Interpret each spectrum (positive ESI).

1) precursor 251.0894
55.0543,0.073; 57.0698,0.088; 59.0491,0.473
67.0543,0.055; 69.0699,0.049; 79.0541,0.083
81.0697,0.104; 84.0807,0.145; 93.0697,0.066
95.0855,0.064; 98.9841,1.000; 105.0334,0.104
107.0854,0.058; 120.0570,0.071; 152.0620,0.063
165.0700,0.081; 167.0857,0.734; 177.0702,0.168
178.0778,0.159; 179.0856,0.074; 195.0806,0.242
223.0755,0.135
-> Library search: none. No formula scored well. Low-mass fragments fit 107.0854 C8H11+, 95.0855 C7H11+, 93.0697 C7H9+, 84.0807 C5H10N+, 81.0697 C6H9+, 79.0541 C6H7+, 67.0543 C5H7+, 59.0491 C3H7O+, 57.0698 C4H9+, 55.0543 C4H7+. Retention 0.8 min.

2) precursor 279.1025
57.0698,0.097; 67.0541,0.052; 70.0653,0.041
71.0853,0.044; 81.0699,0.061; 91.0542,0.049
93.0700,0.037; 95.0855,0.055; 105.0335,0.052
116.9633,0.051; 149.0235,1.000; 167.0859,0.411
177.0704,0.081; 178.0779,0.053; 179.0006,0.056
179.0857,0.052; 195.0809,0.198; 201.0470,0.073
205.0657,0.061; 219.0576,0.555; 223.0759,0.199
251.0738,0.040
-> Tentative composition C18H15O3+. (p = 0.73). Retention 0.8 min.
Assigned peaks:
  223.0759: C15H11O2+ (loss of C3H4O)
  205.0657: C15H9O+ (loss of C3H6O2)
  195.0809: C14H11O+ (loss of C4H4O2)
  179.0857: C14H11+ (loss of C4H4O3)
  177.0704: C14H9+ (loss of C4H6O3)
  167.0859: C13H11+ (loss of C5H4O3)
  149.0235: C8H5O3+ (loss of C10H10)
  105.0335: C7H5O+ (loss of C11H10O2)
  91.0542: C7H7+ (loss of C11H8O3)
  81.0699: C6H9+ (loss of C12H6O3)
  67.0541: C5H7+
Structure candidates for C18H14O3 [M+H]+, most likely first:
  0.11 2-ethoxy-3-phenylnaphthalene-1,4-dione, CCOC1=C(c2ccccc2)C(=O)c2ccccc2C1=O
  0.89 something else

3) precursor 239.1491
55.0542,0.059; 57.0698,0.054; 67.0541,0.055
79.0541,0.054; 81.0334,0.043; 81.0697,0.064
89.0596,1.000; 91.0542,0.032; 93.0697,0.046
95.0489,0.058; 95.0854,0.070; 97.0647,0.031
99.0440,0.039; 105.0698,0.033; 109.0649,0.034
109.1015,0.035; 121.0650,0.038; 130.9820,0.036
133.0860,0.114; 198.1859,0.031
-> [M+H]+ of C10H22O6, probably pentaethylene glycol, OCCOCCOCCOCCOCCO. (p = 0.79). Retention 0.9 min.
Assigned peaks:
  95.0854: C7H11+ (loss of C3H12O6)
  95.0489: C6H7O+ (loss of C4H16O5)
  93.0697: C7H9+ (loss of C3H14O6)
  89.0596: C4H9O2+ (*CCOCCO)
  81.0697: C6H9+ (loss of C4H14O6)
  81.0334: C5H5O+ (loss of C5H18O5)
  79.0541: C6H7+ (loss of C4H16O6)
  67.0541: C5H7+ (loss of C5H16O6)
  57.0698: C4H9+ (loss of C6H14O6)
  55.0542: C4H7+ (loss of C6H16O6)
Structure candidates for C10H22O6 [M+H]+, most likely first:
  0.79 pentaethylene glycol, OCCOCCOCCOCCOCCO
  0.21 something else

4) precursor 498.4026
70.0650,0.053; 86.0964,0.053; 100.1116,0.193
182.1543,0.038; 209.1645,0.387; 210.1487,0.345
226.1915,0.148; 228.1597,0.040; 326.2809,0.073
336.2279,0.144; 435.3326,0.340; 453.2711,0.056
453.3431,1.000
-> Tentative composition C25H56NO8+. This spectrum alone may not be enough to confirm it. (p = 0.59). Retention 0.9 min.
Assigned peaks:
  453.3431: C23H49O8+ (loss of C2H7N)
  435.3326: C23H47O7+ (loss of C2H9NO)
  210.1487: C12H20NO2+

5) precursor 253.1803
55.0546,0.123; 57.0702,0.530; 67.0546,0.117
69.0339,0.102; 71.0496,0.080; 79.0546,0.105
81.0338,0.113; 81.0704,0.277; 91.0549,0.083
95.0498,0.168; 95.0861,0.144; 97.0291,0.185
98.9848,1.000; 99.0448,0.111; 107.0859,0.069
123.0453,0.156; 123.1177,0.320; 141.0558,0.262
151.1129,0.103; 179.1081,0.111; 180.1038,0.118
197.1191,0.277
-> Tentative composition C15H25O3+. (p = 0.87). Retention 0.9 min.
Assigned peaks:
  123.1177: C9H15+ (loss of C6H10O3)
  107.0859: C8H11+ (loss of C7H14O3)
  99.0448: C5H7O2+ (loss of C10H18O)
  97.0291: C5H5O2+ (loss of C10H20O)
  95.0861: C7H11+ (loss of C8H14O3)
  95.0498: C6H7O+ (loss of C9H18O2)
  91.0549: C7H7+ (loss of C8H18O3)
  81.0704: C6H9+ (loss of C9H16O3)
  81.0338: C5H5O+ (loss of C10H20O2)
  79.0546: C6H7+ (loss of C9H18O3)
  71.0496: C4H7O+ (loss of C11H18O2)
  69.0339: C4H5O+ (loss of C11H20O2)
  67.0546: C5H7+ (loss of C10H18O3)
  57.0702: C4H9+ (loss of C11H16O3)
  55.0546: C4H7+ (loss of C11H18O3)

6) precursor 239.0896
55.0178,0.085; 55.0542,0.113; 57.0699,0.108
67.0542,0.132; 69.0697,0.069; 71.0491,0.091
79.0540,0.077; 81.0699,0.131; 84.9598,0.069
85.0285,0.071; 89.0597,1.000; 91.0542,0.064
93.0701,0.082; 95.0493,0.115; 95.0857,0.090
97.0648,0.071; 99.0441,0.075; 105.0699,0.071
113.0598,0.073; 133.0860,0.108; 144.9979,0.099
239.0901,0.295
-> [M+Na]+ of C10H16O5; best candidate, uncertain: Lactone G (AA-DEG), O=C1CCCCC(=O)OCCOCCO1. Another ion of the same compound would help confirm this. (p = 0.58). Retention 0.9 min.
Assigned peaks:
  239.0901: C10H16NaO5+ precursor
  113.0598: C6H9O2+ (loss of C4H7NaO3)
  105.0699: C8H9+ (loss of C2H7NaO5)
  99.0441: C5H7O2+ (loss of C5H9NaO3)
  97.0648: C6H9O+ (loss of C4H7NaO4)
  95.0857: C7H11+ (loss of C3H5NaO5)
  95.0493: C6H7O+ (loss of C4H9NaO4)
  93.0701: C7H9+ (loss of C3H7NaO5)
  91.0542: C7H7+ (loss of C3H9NaO5)
  89.0597: C4H9O2+ (loss of C6H7NaO3)
  85.0285: C4H5O2+ (loss of C6H11NaO3)
  81.0699: C6H9+ (loss of C4H7NaO5)
  79.0540: C6H7+ (loss of C4H9NaO5)
  71.0491: C4H7O+ (loss of C6H9NaO4)
  69.0697: C5H9+ (loss of C5H7NaO5)
  67.0542: C5H7+ (loss of C5H9NaO5)
  57.0699: C4H9+ (loss of C6H7NaO5)
  55.0542: C4H7+ (loss of C6H9NaO5)
  55.0178: C3H3O+ (loss of C7H13NaO4)

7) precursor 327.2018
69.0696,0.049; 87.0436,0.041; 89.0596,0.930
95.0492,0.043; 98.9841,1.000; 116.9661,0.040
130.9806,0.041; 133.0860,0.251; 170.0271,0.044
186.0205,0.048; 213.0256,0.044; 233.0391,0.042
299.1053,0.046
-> Ion formula C14H31O8+; adduct and structure open. Likely class: Organooxygen compounds. (p = 1.00). Retention 0.9 min.
Assigned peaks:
  95.0492: C6H7O+
  89.0596: C4H9O2+
  87.0436: C4H7O2+
  69.0696: C5H9+

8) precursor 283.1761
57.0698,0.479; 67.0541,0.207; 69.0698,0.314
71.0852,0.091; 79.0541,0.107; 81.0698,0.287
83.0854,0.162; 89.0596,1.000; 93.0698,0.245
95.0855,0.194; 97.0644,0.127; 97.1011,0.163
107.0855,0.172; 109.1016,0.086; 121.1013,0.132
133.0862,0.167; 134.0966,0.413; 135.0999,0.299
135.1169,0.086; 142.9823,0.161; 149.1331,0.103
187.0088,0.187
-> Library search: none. No formula scored well. Low-mass fragments fit 135.1169 C10H15+, 134.0966 C9H12N+, 107.0855 C8H11+, 97.1011 C7H13+, 95.0855 C7H11+, 93.0698 C7H9+, 89.0596 C4H9O2+, 83.0854 C6H11+, 81.0698 C6H9+, 79.0541 C6H7+, 71.0852 C5H11+, 69.0698 C5H9+, 67.0541 C5H7+, 57.0698 C4H9+. Retention 0.9 min.

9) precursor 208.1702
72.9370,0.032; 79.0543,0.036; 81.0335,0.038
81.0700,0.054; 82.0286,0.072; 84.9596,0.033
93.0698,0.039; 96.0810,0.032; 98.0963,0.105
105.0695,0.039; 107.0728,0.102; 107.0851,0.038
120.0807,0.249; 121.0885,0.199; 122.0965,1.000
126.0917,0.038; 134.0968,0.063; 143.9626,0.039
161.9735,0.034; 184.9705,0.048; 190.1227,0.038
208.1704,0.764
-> C13H22NO+; most likely C13H21NO as [M+H]+. No structure assigned. (p = 0.70). Retention 0.9 min.
Assigned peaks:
  208.1704: C13H22NO+ precursor
  134.0968: C9H12N+ (loss of C4H10O)
  122.0965: C8H12N+ (loss of C5H10O)
  121.0885: C8H11N+•
  120.0807: C8H10N+ (loss of C5H12O)
  107.0728: C7H9N+•
  98.0963: C6H12N+ (loss of C7H10O)
  82.0286: C4H4NO+ (loss of C9H18)
  81.0700: C6H9+ (loss of C7H13NO)

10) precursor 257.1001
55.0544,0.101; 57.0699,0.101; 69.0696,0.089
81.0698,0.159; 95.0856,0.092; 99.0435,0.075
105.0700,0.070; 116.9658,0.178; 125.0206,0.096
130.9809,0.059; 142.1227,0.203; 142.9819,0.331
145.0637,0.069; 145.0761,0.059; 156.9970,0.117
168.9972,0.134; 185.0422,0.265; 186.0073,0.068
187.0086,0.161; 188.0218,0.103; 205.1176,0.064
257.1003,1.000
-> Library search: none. No formula scored well. Low-mass fragments fit 145.0761 C9H9N2+, 105.0700 C8H9+, 95.0856 C7H11+, 81.0698 C6H9+, 69.0696 C5H9+, 57.0699 C4H9+, 55.0544 C4H7+. Retention 0.9 min.

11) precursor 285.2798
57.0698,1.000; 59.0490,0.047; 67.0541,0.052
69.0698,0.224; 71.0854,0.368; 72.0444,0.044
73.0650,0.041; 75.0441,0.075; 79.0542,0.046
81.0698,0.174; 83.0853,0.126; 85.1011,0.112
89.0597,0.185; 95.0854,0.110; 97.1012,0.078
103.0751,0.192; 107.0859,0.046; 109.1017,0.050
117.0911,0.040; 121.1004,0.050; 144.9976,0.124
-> [M+H]+ of C18H36O2; probably stearic acid, CCCCCCCCCCCCCCCCCC(=O)O or a near isomer. Likely class: Fatty Acyls. (p = 0.82). Retention 1.0 min.
Assigned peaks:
  121.1004: C9H13+ (loss of C9H24O2)
  109.1017: C8H13+ (loss of C10H24O2)
  107.0859: C8H11+ (loss of C10H26O2)
  103.0751: C5H11O2+ (loss of C13H26)
  97.1012: C7H13+ (loss of C11H24O2)
  95.0854: C7H11+ (loss of C11H26O2)
  85.1011: C6H13+
  83.0853: C6H11+
  81.0698: C6H9+
  79.0542: C6H7+
  75.0441: C3H7O2+
  73.0650: C4H9O+
  71.0854: C5H11+
  69.0698: C5H9+
  67.0541: C5H7+
  59.0490: C3H7O+
  57.0698: C4H9+
Structure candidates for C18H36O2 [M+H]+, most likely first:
  0.26 stearic acid, CCCCCCCCCCCCCCCCCC(=O)O
  0.06 ethyl hexadecanoate, CCCCCCCCCCCCCCCC(=O)OCC
  0.68 something else

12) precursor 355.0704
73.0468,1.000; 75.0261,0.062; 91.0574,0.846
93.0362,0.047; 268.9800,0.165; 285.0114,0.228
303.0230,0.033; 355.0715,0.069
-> Likely siloxane background ion. (p = 0.95). Retention 1.1 min.

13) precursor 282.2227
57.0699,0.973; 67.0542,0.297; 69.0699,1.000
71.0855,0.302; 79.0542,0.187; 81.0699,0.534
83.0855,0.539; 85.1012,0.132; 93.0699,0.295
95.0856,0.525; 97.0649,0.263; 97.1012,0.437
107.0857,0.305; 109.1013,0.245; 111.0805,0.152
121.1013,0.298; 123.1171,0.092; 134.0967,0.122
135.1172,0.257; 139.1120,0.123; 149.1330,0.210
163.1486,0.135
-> Tentative composition C20H28N+. (p = 0.81). Retention 1.1 min.
Assigned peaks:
  163.1486: C12H19+ (loss of C8H9N)
  149.1330: C11H17+ (loss of C9H11N)
  135.1172: C10H15+ (loss of C10H13N)
  134.0967: C9H12N+ (loss of C11H16)
  123.1171: C9H15+ (loss of C11H13N)
  121.1013: C9H13+ (loss of C11H15N)
  109.1013: C8H13+ (loss of C12H15N)
  107.0857: C8H11+ (loss of C12H17N)
  97.1012: C7H13+ (loss of C13H15N)
  95.0856: C7H11+ (loss of C13H17N)
  93.0699: C7H9+ (loss of C13H19N)
  85.1012: C6H13+ (loss of C14H15N)
  83.0855: C6H11+ (loss of C14H17N)
  81.0699: C6H9+
  79.0542: C6H7+
  71.0855: C5H11+
  69.0699: C5H9+
  67.0542: C5H7+
  57.0699: C4H9+

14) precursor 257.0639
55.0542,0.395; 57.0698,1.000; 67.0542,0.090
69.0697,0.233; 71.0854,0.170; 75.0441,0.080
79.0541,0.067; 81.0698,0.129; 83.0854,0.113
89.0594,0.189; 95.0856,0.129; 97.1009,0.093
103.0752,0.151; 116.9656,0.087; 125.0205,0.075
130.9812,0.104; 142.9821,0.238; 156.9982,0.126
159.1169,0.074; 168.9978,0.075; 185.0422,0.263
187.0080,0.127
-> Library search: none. Ranked ion formulas (unconfirmed): C15H13O2S+, score 0.32; C9H14NaO7+, score 0.11. Low-mass fragments fit 95.0856 C7H11+, 89.0594 C4H9O2+, 83.0854 C6H11+, 81.0698 C6H9+, 79.0541 C6H7+, 75.0441 C3H7O2+, 71.0854 C5H11+, 69.0697 C5H9+, 67.0542 C5H7+, 57.0698 C4H9+, 55.0542 C4H7+. Retention 1.2 min.

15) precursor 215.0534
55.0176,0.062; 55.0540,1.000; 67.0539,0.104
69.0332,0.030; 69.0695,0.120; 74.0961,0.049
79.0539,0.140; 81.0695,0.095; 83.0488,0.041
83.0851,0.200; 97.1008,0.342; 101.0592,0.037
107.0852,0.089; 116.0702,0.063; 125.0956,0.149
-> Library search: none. No formula scored well. Low-mass fragments fit 81.0695 C6H9+, 79.0539 C6H7+, 69.0695 C5H9+, 67.0539 C5H7+, 55.0540 C4H7+, 55.0176 C3H3O+. Retention 1.2 min.

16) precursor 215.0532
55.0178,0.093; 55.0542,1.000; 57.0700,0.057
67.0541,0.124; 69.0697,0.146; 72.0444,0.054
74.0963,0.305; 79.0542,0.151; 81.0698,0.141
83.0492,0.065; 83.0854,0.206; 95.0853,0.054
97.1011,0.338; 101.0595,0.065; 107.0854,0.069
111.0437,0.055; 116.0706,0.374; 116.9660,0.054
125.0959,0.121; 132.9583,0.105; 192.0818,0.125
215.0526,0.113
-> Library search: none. No formula scored well. Low-mass fragments fit 81.0698 C6H9+, 79.0542 C6H7+, 72.0444 C3H6NO+, 69.0697 C5H9+, 67.0541 C5H7+, 57.0700 C4H9+, 55.0542 C4H7+, 55.0178 C3H3O+. Retention 1.7 min.

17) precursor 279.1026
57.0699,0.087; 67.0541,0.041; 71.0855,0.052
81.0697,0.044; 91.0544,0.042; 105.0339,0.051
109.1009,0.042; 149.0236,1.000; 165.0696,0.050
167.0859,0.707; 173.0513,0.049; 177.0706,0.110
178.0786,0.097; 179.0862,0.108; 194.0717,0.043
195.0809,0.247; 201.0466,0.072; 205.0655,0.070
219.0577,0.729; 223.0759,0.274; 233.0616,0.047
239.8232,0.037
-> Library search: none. No formula scored well. Low-mass fragments fit 71.0855 C5H11+, 57.0699 C4H9+. Retention 1.7 min.

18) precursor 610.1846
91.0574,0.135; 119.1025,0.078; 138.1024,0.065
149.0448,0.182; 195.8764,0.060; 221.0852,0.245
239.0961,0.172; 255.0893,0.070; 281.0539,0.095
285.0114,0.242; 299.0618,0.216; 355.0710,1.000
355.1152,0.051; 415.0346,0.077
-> Likely siloxane background ion. (p = 0.95). Retention 1.7 min.

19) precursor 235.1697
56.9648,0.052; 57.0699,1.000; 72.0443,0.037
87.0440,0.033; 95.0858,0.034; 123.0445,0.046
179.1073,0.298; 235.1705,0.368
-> [M+H]+ of C15H22O2; a weak lead is 3,5-Ditert-butyl-4-hydroxybenzaldehyde, CC(C)(C)c1cc(C=O)cc(C(C)(C)C)c1O or something close to it. (p = 0.56). Retention 1.8 min.
Assigned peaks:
  235.1705: C15H23O2+ precursor
  179.1073: C11H15O2+ (loss of C4H8)
  123.0445: C7H7O2+ (loss of C8H16)
  57.0699: C4H9+ (loss of C11H14O2)
Structure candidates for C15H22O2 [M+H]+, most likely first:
  0.43 3,5-Ditert-butyl-4-hydroxybenzaldehyde, CC(C)(C)c1cc(C=O)cc(C(C)(C)C)c1O
  0.06 3,5-Di-tert-butylsalicylaldehyde, CC(C)(C)c1cc(C=O)c(O)c(C(C)(C)C)c1
  0.51 something else

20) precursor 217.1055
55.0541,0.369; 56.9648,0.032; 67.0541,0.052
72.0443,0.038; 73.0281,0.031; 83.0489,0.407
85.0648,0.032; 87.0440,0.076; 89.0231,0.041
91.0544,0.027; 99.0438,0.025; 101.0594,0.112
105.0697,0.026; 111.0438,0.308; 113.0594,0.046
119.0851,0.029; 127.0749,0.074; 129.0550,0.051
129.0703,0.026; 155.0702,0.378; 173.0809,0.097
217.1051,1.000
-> Tentative composition C9H14N4NaO+. This spectrum alone may not be enough to confirm it. Retention 2.3 min.

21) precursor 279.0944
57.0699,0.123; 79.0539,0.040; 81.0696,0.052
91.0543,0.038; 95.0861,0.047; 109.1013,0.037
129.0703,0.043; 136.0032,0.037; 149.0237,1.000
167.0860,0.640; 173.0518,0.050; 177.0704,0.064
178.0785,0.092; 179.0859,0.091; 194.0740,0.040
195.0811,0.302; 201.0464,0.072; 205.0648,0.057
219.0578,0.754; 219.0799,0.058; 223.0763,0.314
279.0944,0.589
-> Ion formula C18H16OP+; adduct and structure open. This scan alone may not settle the call. Much of the strong signal is not assigned to this ion. Retention 2.4 min.

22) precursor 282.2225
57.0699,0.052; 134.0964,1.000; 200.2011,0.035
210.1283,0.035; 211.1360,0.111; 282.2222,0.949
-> [M+H]+ of C20H27N; best candidate, uncertain: N-phenyl-4-(2,4,4-trimethylpentan-2-yl)aniline, CC(C)(C)CC(C)(C)c1ccc(Nc2ccccc2)cc1. Likely class: Benzene and substituted derivatives. (p = 0.56). Retention 2.5 min.
Assigned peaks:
  282.2222: C20H28N+ precursor
  211.1360: C15H17N+•
  134.0964: C9H12N+ (loss of C11H16)
  57.0699: C4H9+
Structure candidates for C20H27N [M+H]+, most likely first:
  0.56 N-phenyl-4-(2,4,4-trimethylpentan-2-yl)aniline, CC(C)(C)CC(C)(C)c1ccc(Nc2ccccc2)cc1
  0.10 DBDPA, CC(C)(C)c1ccc(Nc2ccc(C(C)(C)C)cc2)cc1
  0.06 4-(2-methylheptan-2-yl)-N-phenylaniline, CCCCCC(C)(C)c1ccc(Nc2ccccc2)cc1
  0.28 something else

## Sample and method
MS platform: Orbitrap ID-X
Run details: run type: blank; method: Orbitrap ID-X LC-MS/MS
Title: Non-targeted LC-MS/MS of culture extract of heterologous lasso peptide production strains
